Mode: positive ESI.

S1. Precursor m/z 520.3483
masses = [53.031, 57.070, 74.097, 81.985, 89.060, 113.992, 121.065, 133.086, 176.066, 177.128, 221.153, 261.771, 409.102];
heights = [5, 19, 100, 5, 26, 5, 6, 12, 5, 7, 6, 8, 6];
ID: Ion formula probably C26H50NO9+. (p = 0.81). RT 8.7 min.
Peak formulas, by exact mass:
- m/z 57.070 C4H9+
- m/z 89.060 C4H9O2+
- m/z 121.065 C8H9O+
- m/z 133.086 C6H13O3+
- m/z 177.128 C12H17O+

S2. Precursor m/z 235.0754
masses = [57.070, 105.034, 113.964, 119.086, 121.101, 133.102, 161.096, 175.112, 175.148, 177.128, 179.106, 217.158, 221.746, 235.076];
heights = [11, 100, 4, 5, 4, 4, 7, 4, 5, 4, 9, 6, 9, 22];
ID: Ranked ion formulas (unconfirmed): C16H11O2+ (score 0.42, explains 33%). Small ions: 57.070 C4H9+. RT 8.5 min.

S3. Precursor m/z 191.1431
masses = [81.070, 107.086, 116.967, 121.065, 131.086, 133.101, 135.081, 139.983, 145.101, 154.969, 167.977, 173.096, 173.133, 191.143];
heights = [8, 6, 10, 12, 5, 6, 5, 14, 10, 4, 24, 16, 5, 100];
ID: The ion is C13H19O+. (p = 0.98). RT 8.5 min.
Peak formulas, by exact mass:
- m/z 81.070 C6H9+
- m/z 107.086 C8H11+ loss of C5H8O
- m/z 121.065 C8H9O+ loss of C5H10
- m/z 131.086 C10H11+ loss of C3H8O
- m/z 133.101 C10H13+ loss of C3H6O
- m/z 135.081 C9H11O+ loss of C4H8
- m/z 145.101 C11H13+ loss of C2H6O
- m/z 173.133 C13H17+ loss of H2O
- m/z 191.143 precursor

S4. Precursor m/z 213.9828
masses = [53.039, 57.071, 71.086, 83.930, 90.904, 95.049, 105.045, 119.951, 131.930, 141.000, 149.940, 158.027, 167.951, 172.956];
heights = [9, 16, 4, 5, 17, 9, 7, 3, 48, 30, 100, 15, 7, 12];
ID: Reads as inorganic or metal-containing ion. This scan alone may not settle the call. (p = 0.78). RT 8.5 min.

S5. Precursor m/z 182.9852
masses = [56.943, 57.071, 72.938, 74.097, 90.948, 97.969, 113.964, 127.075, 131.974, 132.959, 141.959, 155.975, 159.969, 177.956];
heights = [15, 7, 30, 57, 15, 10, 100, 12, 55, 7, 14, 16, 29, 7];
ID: Reads as inorganic or metal-containing ion. (p = 0.80). RT 8.2 min.

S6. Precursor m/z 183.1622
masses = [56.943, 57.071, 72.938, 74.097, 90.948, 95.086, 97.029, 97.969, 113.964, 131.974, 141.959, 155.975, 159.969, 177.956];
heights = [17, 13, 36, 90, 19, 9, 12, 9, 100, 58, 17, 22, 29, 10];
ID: Small ions: 74.097 C4H12N+. RT 8.5 min.

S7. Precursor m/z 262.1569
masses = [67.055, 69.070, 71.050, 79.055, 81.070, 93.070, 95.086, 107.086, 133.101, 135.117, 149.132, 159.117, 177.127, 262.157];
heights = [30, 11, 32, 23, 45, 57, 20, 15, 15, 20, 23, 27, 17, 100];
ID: Small ions: 159.117 C12H15+, 133.101 C10H13+, 107.086 C8H11+, 95.086 C7H11+, 93.070 C7H9+, 81.070 C6H9+, 79.055 C6H7+, 69.070 C5H9+. RT 8.4 min.

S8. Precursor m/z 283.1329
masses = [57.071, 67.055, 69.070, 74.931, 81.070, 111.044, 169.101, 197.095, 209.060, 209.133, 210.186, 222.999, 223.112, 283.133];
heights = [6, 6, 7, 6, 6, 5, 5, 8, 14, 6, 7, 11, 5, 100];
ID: Ion formula probably C18H19O3+. (p = 0.75). RT 8.7 min.
Peak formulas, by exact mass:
- m/z 57.071 C4H9+
- m/z 67.055 C5H7+
- m/z 69.070 C5H9+
- m/z 81.070 C6H9+
- m/z 111.044 C6H7O2+
- m/z 169.101 C13H13+
- m/z 209.060 C14H9O2+ loss of C4H10O
- m/z 209.133 C16H17+ loss of C2H2O3
- m/z 223.112 C16H15O+ loss of C2H4O2
- m/z 283.133 precursor

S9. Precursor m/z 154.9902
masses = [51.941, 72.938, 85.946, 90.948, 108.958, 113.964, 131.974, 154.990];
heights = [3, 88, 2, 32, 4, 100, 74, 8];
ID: Reads as inorganic or metal-containing ion. (p = 0.80). RT 8.6 min.

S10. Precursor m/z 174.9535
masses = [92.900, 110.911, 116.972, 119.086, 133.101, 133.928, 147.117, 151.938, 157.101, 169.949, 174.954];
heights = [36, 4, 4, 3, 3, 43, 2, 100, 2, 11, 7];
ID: Reads as inorganic or metal-containing ion. (p = 0.80). RT 8.3 min.

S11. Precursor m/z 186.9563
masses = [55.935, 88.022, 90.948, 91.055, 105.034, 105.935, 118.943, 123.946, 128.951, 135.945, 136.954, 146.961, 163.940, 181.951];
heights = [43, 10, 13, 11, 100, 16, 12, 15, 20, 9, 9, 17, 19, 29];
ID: Reads as inorganic or metal-containing ion. (p = 0.80). RT 8.3 min.

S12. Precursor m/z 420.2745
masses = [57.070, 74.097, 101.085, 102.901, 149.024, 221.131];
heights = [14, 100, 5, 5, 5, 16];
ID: Ion formula probably C24H38NO5+. Another ion of the same compound would help confirm this. (p = 0.72). RT 8.2 min.
Peak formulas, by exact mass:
- m/z 57.070 C4H9+
- m/z 74.097 C4H12N+
- m/z 149.024 C8H5O3+

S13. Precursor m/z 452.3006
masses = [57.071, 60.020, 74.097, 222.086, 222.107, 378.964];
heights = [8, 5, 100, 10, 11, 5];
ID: Ion formula probably C25H42NO6+. This scan alone may not settle the call. (p = 0.72). RT 8.2 min.
Peak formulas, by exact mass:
- m/z 57.071 C4H9+
- m/z 74.097 C4H12N+

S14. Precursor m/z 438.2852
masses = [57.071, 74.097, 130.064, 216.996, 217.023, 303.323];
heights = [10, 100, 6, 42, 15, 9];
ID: Ion formula probably C24H40NO6+. This scan alone may not settle the call. (p = 0.84). RT 8.2 min.
Peak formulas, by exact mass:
- m/z 57.071 C4H9+
- m/z 74.097 C4H12N+

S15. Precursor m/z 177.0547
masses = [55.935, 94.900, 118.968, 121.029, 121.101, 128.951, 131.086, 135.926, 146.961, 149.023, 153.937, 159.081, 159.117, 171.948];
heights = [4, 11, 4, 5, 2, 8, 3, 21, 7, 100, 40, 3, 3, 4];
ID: Tentatively Monoethyl phthalate, CCOC(=O)c1ccccc1C(=O)O (C10H10O4, [M+H-H2O]+). (p = 0.65). RT 8.4 min.
Peak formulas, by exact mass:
- m/z 121.029 C7H5O2+ loss of C3H4O
- m/z 149.023 C8H5O3+ loss of C2H4
Candidates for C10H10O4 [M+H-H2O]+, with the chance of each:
- Monoethyl phthalate, CCOC(=O)c1ccccc1C(=O)O, p=65%
- other, p=35%

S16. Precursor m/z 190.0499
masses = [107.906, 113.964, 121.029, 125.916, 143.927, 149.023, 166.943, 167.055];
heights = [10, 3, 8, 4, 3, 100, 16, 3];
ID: Ion formula probably C10H8NO3+. (p = 0.52). RT 8.2 min.
Peak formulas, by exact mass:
- m/z 121.029 C7H5O2+ loss of C3H3NO
- m/z 149.023 C8H5O3+ loss of C2H3N

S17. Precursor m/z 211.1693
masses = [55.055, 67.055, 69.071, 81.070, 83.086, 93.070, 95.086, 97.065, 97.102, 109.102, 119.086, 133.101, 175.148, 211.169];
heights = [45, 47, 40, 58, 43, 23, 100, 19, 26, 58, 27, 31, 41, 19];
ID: Probably FA 13:1;O, C13H24O3, as [M+H-H2O]+. (p = 0.74). RT 8.7 min.
Peak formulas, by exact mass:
- m/z 55.055 C4H7+
- m/z 67.055 C5H7+
- m/z 69.071 C5H9+
- m/z 81.070 C6H9+
- m/z 83.086 C6H11+
- m/z 93.070 C7H9+
- m/z 95.086 C7H11+
- m/z 97.065 C6H9O+
- m/z 97.102 C7H13+
- m/z 109.102 C8H13+
- m/z 133.101 C10H13+ loss of C3H10O2
- m/z 175.148 C13H19+ loss of 2 H2O
- m/z 211.169 precursor

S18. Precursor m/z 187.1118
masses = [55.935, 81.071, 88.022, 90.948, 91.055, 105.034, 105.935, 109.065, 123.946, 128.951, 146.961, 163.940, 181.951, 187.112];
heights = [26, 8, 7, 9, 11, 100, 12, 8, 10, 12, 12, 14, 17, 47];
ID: Ion formula probably C13H15O+. The call may need more than this one scan. (p = 0.83). RT 8.3 min.
Peak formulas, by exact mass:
- m/z 81.071 C6H9+
- m/z 91.055 C7H7+ loss of C6H8O
- m/z 105.034 C7H5O+ loss of C6H10
- m/z 109.065 C7H9O+ loss of C6H6
- m/z 187.112 precursor

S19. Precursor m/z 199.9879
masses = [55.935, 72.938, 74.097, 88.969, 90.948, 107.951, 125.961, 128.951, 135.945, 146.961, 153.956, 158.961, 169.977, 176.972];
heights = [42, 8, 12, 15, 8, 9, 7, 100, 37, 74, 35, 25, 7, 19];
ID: Reads as inorganic or metal-containing ion. (p = 0.80). RT 8.8 min.

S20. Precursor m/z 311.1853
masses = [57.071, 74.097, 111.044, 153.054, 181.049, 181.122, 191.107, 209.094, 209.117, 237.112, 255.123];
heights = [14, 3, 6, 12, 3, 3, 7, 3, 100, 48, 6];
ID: C17H27O5+; most likely C17H26O5 as [M+H]+. No structure assigned. This scan alone may not settle the call. (p = 0.84). RT 8.6 min.
Peak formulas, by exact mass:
- m/z 57.071 C4H9+
- m/z 111.044 C6H7O2+
- m/z 153.054 C8H9O3+
- m/z 191.107 C12H15O2+
- m/z 209.117 C12H17O3+
- m/z 237.112 C13H17O4+ loss of C4H10O
- m/z 255.123 C13H19O5+ loss of C4H8

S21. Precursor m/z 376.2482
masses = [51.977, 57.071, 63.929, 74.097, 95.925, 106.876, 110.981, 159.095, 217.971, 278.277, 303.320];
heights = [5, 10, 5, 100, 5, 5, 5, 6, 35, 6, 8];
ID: The ion is C22H34NO4+. This scan alone may not settle the call. (p = 0.98). RT 8.2 min.
Peak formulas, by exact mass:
- m/z 57.071 C4H9+
- m/z 74.097 C4H12N+

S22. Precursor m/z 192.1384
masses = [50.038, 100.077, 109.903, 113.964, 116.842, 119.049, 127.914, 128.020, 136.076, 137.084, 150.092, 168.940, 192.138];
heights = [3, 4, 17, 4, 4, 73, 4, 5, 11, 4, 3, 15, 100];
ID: [M+H]+ of C12H17NO, probably DEET, CCN(CC)C(=O)c1cccc(C)c1. Likely class: Benzene and substituted derivatives. (p = 0.79). RT 8.4 min.
Peak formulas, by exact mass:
- m/z 100.077 C5H10NO+ loss of C7H8
- m/z 119.049 C8H7O+ loss of C4H11N
- m/z 136.076 C8H10NO+ loss of C4H8
- m/z 150.092 C9H12NO+ loss of C3H6
- m/z 192.138 precursor
Candidates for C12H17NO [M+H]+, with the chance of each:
- DEET, CCN(CC)C(=O)c1cccc(C)c1, p=79%
- N,N-diethyl-4-methylbenzamide, CCN(CC)C(=O)c1ccc(C)cc1, p=7%
- other, p=14%

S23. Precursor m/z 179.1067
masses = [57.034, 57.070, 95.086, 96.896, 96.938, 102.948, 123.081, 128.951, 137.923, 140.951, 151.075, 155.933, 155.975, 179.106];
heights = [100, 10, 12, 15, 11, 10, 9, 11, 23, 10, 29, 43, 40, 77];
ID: C11H15O2+; most likely C11H14O2 as [M+H]+. No structure assigned. RT 8.4 min.

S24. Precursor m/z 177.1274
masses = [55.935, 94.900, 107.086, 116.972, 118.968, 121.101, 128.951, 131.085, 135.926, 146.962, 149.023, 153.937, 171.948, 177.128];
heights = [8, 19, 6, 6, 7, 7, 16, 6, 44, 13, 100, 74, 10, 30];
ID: C12H17O+; most likely C12H16O as [M+H]+. No structure assigned. Much of the strong signal is not assigned to this ion. RT 8.4 min.

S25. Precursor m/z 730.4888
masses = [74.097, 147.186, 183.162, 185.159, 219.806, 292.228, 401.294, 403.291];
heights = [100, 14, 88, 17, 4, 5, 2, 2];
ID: Ranked ion formulas (unconfirmed): C42H68NO9+ (score 0.52, explains 46%). The first would be C42H67NO9 as [M+H]+. Under C42H68NO9+: peaks explained: 292.228 C18H30NO2+, 74.097 C4H12N+. RT 8.3 min.

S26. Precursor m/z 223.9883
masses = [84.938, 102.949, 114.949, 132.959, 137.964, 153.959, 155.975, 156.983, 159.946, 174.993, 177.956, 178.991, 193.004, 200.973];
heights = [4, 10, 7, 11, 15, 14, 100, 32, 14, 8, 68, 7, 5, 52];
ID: Reads as inorganic or metal-containing ion. (p = 0.80). RT 8.8 min.

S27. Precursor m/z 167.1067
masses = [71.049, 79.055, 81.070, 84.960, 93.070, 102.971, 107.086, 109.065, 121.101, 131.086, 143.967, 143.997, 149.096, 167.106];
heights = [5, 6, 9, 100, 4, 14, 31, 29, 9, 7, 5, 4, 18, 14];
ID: C10H15O2+; most likely C10H14O2 as [M+H]+. No structure assigned. Much of the strong signal is not assigned to this ion. RT 8.3 min.

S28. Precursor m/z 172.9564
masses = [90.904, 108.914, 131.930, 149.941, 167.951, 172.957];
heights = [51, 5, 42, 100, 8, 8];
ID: Reads as inorganic or metal-containing ion. (p = 0.80). RT 8.2 min.

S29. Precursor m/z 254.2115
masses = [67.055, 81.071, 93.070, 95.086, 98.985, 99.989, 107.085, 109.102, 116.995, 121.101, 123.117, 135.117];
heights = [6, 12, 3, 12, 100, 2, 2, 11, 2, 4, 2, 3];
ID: The ion is C15H28NO2+. Much of the strong signal is not assigned to this ion. RT 8.7 min.

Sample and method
Source given for the study: environmental samples
Instrument: Q Exactive
Material: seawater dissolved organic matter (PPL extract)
Setting: shipboard incubation experiment
Method: LC-MS/MS positive mode, Q Exactive
Title: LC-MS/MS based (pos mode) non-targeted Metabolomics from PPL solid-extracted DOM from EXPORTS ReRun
Tags: dom, EXPORTS, Marine Metabolomics
